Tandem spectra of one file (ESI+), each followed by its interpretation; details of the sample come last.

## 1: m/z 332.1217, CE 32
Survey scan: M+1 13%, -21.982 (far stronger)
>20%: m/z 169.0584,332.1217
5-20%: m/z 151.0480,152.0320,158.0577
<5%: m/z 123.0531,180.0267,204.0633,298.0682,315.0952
Likely tyrosylglutamine, NC(=O)CCC(NC(=O)C(N)Cc1ccc(O)cc1)C(=O)O or a close isomer (C14H19N3O5, [M+Na]+). Confidence 0.74. Retention time: 1.5 min.
Chance of each structure for C14H19N3O5 [M+Na]+: tyrosylglutamine, NC(=O)CCC(NC(=O)C(N)Cc1ccc(O)cc1)C(=O)O: 74% | none of these: 26%
Peaks: 332.1217: C14H19N3NaO5+ precursor | 315.0952: C14H16N2NaO5+ | 204.0633: C9H11NNaO3+ | 180.0267: C6H7NNaO4+ | 169.0584: C5H10N2NaO3+ | 158.0577: C8H9NNaO+ | 152.0320: C5H7NNaO3+ | 151.0480: C5H8N2NaO2+ | 123.0531: C4H8N2NaO+

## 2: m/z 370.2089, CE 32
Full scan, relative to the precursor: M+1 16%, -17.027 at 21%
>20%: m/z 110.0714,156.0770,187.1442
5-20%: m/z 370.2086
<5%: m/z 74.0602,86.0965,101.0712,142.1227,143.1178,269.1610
Tentatively CC(C)CC(N)C(=O)NC(C(=O)NC(Cc1cnc[nH]1)C(=O)O)C(C)O or a related isomer (C16H27N5O5, [M+H]+). Likely class: Polypeptides. Confidence 0.51. Retention time: 1.5 min.
Peaks: 370.2086: C16H28N5O5+ precursor | 187.1442: C9H19N2O2+ | 156.0770: C6H10N3O2+ | 110.0714: C5H8N3+ | 86.0965: C5H12N+

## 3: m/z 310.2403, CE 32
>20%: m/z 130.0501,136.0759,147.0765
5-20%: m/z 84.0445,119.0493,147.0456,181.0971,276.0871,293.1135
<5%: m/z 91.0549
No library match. Formula: undetermined. Fragments with one fitting formula: 84.0445 C4H6NO+. The spectrum may be mixed. Retention time: 1.5 min.

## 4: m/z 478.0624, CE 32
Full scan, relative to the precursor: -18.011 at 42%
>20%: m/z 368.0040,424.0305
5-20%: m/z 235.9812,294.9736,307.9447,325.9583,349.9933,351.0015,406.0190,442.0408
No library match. Tentative formulas, best first: C12H22N3O13P2+ 0.59. Top candidate: [M+H]+ of C12H21N3O13P2. If C12H22N3O13P2+: fragment formulas: 442.0408 C12H18N3O11P2+, 424.0305 C12H16N3O10P2+, 406.0190 C12H14N3O9P2+, 368.0040 C9H12N3O9P2+, 349.9933 C9H10N3O8P2+, 294.9736 C3H9N2O10P2+, 235.9812 C2H7NO10P+. Precursor loses 3 H2O to 424.0305. Retention time: 1.4 min.

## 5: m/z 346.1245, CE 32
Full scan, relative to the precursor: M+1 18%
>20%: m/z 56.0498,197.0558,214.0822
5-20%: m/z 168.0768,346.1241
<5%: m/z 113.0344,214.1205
[M+H]+ of C13H19N3O8; best candidate, uncertain: 3-(3-amino-3-carboxypropyl)uridine, NC(CCn1c(=O)ccn(C2OC(CO)C(O)C2O)c1=O)C(=O)O. Confidence 0.66. Retention time: 1.4 min.
Chance of each structure for C13H19N3O8 [M+H]+: 3-(3-amino-3-carboxypropyl)uridine, NC(CCn1c(=O)ccn(C2OC(CO)C(O)C2O)c1=O)C(=O)O: 66% | none of these: 34%
Peaks: 346.1241: C13H20N3O8+ precursor | 214.0822: C8H12N3O4+ | 197.0558: C8H9N2O4+ | 168.0768: C7H10N3O2+ | 56.0498: C3H6N+

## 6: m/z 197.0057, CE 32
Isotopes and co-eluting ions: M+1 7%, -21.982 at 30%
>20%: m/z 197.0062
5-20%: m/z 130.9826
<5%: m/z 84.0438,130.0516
The ion is C6H6NaO6+. This ion alone may not settle the call. Retention time: 1.4 min.

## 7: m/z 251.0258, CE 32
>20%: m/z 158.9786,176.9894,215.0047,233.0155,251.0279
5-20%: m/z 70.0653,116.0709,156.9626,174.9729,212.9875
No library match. Formula: undetermined. Precursor loses H2O to 233.0155. The spectrum may be mixed. Retention time: 1.4 min.

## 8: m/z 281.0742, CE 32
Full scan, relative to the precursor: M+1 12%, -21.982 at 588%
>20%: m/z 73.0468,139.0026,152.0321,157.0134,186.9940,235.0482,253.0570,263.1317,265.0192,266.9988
Likely siloxane background ion. This scan alone may not settle the call. Confidence 0.93. Retention time: 1.4 min.

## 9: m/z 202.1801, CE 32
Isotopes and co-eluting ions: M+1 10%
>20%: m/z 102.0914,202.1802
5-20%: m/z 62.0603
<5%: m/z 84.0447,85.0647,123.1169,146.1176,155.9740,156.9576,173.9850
Likely 4-Hydroxy-1-(2-hydroxyethyl)-2,2,6,6-tetramethylpiperidine, CC1(C)CC(O)CC(C)(C)N1CCO (C11H23NO2, [M+H]+). Confidence 0.78. Retention time: 1.4 min.
Chance of each structure for C11H23NO2 [M+H]+: 4-Hydroxy-1-(2-hydroxyethyl)-2,2,6,6-tetramethylpiperidine, CC1(C)CC(O)CC(C)(C)N1CCO: 78% | 1-(2-hydroxyethyl)-2,2,5,6-tetramethylpiperidin-4-ol, CC1C(O)CC(C)(C)N(CCO)C1C: 4% | 1-(2-hydroxyethyl)-2,2,5,5-tetramethylpiperidin-4-ol, CC1(C)CN(CCO)C(C)(C)CC1O: 4% | none of these: 14%
Peaks: 202.1802: C11H24NO2+ precursor | 123.1169: C9H15+ | 102.0914: C5H12NO+ | 85.0647: C5H9O+ | 62.0603: C2H8NO+

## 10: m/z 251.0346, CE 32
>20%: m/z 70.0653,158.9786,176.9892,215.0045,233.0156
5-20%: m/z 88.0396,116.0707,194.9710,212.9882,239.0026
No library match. Formula: undetermined. Fragments with one fitting formula: 116.0707 C5H10NO2+, 88.0396 C3H6NO2+, 70.0653 C4H8N+. Commonly read as 70.0653 (proline immonium), though other structures fit. The spectrum may be mixed. Retention time: 1.4 min.

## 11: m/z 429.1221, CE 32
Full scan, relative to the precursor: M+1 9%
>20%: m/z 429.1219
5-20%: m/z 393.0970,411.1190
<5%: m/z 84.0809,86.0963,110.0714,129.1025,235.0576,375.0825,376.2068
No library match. Formula: undetermined. Fragments with one fitting formula: 129.1025 C6H13N2O+, 110.0714 C5H8N3+, 86.0963 C5H12N+, 84.0809 C5H10N+. Commonly read as 110.0714 (histidine immonium), though other structures fit. Retention time: 1.4 min.

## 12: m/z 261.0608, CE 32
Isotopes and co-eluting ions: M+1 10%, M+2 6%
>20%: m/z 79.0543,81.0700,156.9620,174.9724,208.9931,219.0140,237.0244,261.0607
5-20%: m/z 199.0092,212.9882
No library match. Formula: undetermined. Precursor loses C3H6 to 219.0140. Retention time: 1.4 min.

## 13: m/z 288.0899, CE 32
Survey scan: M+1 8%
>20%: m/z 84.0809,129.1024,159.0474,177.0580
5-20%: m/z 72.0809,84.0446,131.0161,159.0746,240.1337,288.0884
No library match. Tentative formulas, best first: C12H18NO5S+ 0.37. Precursor loses C5H7NO3 to 159.0474. Fragments with one fitting formula: 84.0809 C5H10N+, 84.0446 C4H6NO+, 72.0809 C4H10N+. Commonly read as 84.0809 (lysine or pipecolate immonium), though other structures fit. Retention time: 1.4 min.

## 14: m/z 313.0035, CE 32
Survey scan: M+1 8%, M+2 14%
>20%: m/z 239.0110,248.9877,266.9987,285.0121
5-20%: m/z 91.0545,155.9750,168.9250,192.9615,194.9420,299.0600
Likely siloxane background ion. Confidence 0.95. Retention time: 1.4 min.

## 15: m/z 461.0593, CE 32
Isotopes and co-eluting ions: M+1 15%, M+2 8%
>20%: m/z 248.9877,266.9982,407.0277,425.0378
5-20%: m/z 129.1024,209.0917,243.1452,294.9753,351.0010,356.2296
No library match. Tentative formulas, best first: C10H19N6O11P2+ 0.15. Precursor loses 2 H2O to 425.0378, 3 H2O to 407.0277. Fragments with one fitting formula: 129.1024 C6H13N2O+. Retention time: 1.4 min.

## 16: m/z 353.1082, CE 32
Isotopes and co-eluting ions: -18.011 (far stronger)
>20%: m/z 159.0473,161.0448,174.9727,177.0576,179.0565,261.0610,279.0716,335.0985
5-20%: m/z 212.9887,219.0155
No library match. Formula: undetermined. Precursor loses H2O to 335.0985. Fragments with one fitting formula: 161.0448 C6H9O5+. Retention time: 1.4 min.

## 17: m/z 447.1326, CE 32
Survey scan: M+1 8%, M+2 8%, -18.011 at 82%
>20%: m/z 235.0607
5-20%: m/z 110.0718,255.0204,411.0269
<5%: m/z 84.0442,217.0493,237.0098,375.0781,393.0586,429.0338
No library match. Tentative formulas, best first: C20H23N4O6S+ 0.09. Retention time: 1.4 min.

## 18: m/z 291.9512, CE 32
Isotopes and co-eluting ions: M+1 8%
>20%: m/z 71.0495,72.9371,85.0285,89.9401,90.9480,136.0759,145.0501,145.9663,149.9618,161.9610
Likely inorganic or metal-containing ion. Confidence 0.80. Retention time: 1.5 min.

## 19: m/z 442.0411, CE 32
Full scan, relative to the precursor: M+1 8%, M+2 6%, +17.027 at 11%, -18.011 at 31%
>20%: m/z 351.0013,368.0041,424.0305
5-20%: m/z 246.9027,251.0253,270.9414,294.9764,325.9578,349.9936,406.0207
Reads as iron adduct ion (FeC10H25NO12Cl+). Confidence 0.73. Retention time: 1.4 min.

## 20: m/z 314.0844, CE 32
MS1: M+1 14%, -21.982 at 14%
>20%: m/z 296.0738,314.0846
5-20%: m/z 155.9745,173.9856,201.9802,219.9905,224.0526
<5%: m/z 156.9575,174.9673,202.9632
Tentatively N-Fructosyl pyroglutamate, O=C(O)C1CCC(=O)N1CC1(O)OC(CO)C(O)C1O or a related isomer (C11H17NO8, [M+Na]+). Confidence 0.50. Retention time: 1.4 min.
Peaks: 314.0846: C11H17NNaO8+ precursor | 296.0738: C11H15NNaO7+ | 224.0526: C8H11NNaO5+

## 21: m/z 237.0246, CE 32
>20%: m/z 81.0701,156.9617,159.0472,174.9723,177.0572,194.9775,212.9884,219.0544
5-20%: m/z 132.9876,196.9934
Reads as iron adduct ion (FeC7H17O3S+). Confidence 0.84. The spectrum may be mixed. Retention time: 1.4 min.

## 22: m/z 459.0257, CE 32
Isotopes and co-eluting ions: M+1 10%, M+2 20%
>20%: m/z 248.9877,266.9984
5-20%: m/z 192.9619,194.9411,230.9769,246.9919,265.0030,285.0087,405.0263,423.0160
Likely siloxane background ion. Confidence 0.95. Retention time: 1.4 min.

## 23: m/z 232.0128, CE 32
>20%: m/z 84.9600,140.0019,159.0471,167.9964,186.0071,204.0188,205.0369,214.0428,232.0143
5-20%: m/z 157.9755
Reads as calcium adduct ion (CaC6H10NO6+). This scan alone may not settle the call. Confidence 0.93. The spectrum may be mixed. Retention time: 1.4 min.

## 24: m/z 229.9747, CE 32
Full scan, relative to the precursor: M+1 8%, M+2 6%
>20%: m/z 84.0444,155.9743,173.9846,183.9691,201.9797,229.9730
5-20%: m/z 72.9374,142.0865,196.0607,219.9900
Reads as iron adduct ion (FeC6H8NO5+). Confidence 0.86. Retention time: 1.4 min.

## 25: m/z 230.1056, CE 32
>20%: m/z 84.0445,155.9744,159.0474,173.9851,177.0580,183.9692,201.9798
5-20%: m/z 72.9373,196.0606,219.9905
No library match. Formula: undetermined. Fragments with one fitting formula: 84.0445 C4H6NO+. Commonly read as 84.0445 (glutamate or glutamine fragment), though other structures fit. The spectrum may be mixed. Retention time: 1.4 min.

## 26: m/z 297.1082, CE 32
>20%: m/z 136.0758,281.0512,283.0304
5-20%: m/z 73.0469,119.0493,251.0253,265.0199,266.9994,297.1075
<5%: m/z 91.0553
Likely siloxane background ion. This scan alone may not settle the call. Confidence 0.93. The spectrum may be mixed. Retention time: 1.5 min.

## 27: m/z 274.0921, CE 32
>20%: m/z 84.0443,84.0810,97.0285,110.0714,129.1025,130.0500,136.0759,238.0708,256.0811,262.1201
Tentative composition C11H16NO7+. Confidence 0.81. The spectrum may be mixed. Retention time: 1.5 min.
Peaks: 256.0811: C11H14NO6+ | 238.0708: C11H12NO5+ | 136.0759: C8H10NO+ | 130.0500: C5H8NO3+ | 97.0285: C5H5O2+ | 84.0810: C5H10N+ | 84.0443: C4H6NO+

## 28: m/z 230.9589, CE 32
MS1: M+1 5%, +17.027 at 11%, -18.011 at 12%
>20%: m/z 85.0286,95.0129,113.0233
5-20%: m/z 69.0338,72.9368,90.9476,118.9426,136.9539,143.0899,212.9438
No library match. Formula: undetermined. Fragments with one fitting formula: 95.0129 C5H3O2+. Retention time: 1.5 min.

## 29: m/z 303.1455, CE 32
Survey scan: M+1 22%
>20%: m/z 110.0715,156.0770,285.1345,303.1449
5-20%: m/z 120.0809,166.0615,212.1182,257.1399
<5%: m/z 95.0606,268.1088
Tentatively Phe-his, NC(Cc1ccccc1)C(=O)NC(Cc1cnc[nH]1)C(=O)O or a related isomer (C15H18N4O3, [M+H]+). Confidence 0.69. Retention time: 1.5 min.
Chance of each structure for C15H18N4O3 [M+H]+: Phe-his, NC(Cc1ccccc1)C(=O)NC(Cc1cnc[nH]1)C(=O)O: 69% | NC(Cc1ccccc1)C(=O)C(c1cnc[nH]1)C(N)C(=O)O: 5% | none of these: 26%
Peaks: 303.1449: C15H19N4O3+ precursor | 285.1345: C15H17N4O2+ | 268.1088: C15H14N3O2+ | 257.1399: C14H17N4O+ | 212.1182: C13H14N3+ | 166.0615: C7H8N3O2+ | 156.0770: C6H10N3O2+ | 120.0809: C8H10N+ | 110.0715: C5H8N3+

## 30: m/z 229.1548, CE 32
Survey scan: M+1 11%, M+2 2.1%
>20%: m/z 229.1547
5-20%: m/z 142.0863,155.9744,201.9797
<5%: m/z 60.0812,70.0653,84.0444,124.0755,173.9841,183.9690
Tentative composition C11H21N2O3+. Confidence 0.87. Retention time: 1.4 min.
Peaks: 229.1547: C11H21N2O3+ precursor | 142.0863: C7H12NO2+ | 124.0755: C7H10NO+ | 84.0444: C4H6NO+ | 70.0653: C4H8N+ | 60.0812: C3H10N+

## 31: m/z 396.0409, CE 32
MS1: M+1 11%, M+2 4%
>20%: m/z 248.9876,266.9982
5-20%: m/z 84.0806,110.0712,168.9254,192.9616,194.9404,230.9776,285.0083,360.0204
Likely siloxane background ion. Confidence 0.95. Retention time: 1.4 min.

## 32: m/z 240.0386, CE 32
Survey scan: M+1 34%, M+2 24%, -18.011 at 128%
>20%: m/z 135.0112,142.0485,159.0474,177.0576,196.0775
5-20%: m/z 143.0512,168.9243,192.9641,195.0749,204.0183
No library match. Formula: undetermined. Precursor loses 2 H2O to 204.0183. Retention time: 1.4 min.

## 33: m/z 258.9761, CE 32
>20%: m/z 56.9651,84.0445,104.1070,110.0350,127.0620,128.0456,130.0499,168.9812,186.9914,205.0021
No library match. Formula: undetermined. The spectrum may be mixed. Retention time: 1.5 min.

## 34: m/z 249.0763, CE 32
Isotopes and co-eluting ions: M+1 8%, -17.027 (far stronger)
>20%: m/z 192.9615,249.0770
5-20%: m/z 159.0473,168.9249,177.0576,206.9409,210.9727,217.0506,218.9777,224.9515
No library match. Formula: undetermined. Precursor loses CH4O to 217.0506. Retention time: 1.4 min.

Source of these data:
Mass spectrometer: Thermo Q Exactive HF-X Orbitrap
Sample metadata: run type: pooled QC; chromatography: Reversed phase; Acquity UPLC HSS T3 C18 (100 x 2.1mm, 1.8um); material: Seminal plasma
Dataset: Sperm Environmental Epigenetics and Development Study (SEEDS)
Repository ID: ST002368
